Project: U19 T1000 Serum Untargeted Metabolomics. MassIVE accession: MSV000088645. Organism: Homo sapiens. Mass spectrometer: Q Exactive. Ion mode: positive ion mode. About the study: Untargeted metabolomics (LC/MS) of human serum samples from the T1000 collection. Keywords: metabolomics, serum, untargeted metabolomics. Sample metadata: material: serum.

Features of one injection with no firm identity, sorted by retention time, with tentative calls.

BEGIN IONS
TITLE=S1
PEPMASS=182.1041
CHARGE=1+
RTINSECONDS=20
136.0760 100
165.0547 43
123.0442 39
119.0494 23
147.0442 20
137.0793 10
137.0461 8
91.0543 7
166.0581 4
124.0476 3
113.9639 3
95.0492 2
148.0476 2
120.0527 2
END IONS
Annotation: By mass alone: 137.0461 C5H5N4O+, 136.0760 C8H10NO+, 123.0442 C7H7O2+. Possible markers: 136.0760 (tyrosine immonium).

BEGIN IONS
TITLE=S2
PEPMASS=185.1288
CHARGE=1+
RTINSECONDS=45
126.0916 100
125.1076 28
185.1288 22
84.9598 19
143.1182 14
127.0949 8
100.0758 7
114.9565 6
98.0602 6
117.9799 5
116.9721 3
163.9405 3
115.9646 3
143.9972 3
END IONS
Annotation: [M+H]+ of C9H16N2O2; best candidate, uncertain: N-[3-(2-oxopyrrolidin-1-yl)propyl]acetamide, CC(=O)NCCCN1CCCC1=O.
Structure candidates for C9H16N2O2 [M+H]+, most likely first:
N-[3-(2-oxopyrrolidin-1-yl)propyl]acetamide, CC(=O)NCCCN1CCCC1=O, p=51%
none of these, p=49%
Fragment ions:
185.1288: precursor
143.1182: C7H15N2O+ (loss of C2H2O)
126.0916: C7H12NO+ (loss of C2H5NO)
125.1076: C7H13N2+ (loss of C2H4O2)
100.0758: C5H10NO+ (loss of C4H7NO)
98.0602: C5H8NO+ (loss of C4H9NO)

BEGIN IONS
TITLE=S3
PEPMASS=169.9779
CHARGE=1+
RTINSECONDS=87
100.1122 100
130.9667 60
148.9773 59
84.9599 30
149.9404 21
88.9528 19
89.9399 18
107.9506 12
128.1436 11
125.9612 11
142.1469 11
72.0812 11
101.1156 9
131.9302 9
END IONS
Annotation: Likely iron adduct ion: FeC4H6N2O2+.

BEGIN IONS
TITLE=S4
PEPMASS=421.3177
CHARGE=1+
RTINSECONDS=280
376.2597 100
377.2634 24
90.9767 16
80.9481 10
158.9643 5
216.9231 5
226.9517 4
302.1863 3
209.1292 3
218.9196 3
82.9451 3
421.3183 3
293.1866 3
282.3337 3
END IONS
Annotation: Losses from the precursor: C2H7N to 376.2597. Formula candidates: C23H41N4O3+ (score 0.10, explains 31%).

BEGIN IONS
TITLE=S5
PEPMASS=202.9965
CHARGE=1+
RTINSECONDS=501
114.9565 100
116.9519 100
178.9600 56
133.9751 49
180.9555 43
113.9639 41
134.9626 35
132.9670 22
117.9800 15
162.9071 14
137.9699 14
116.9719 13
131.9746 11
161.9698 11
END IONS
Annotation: Likely inorganic or metal-containing ion.
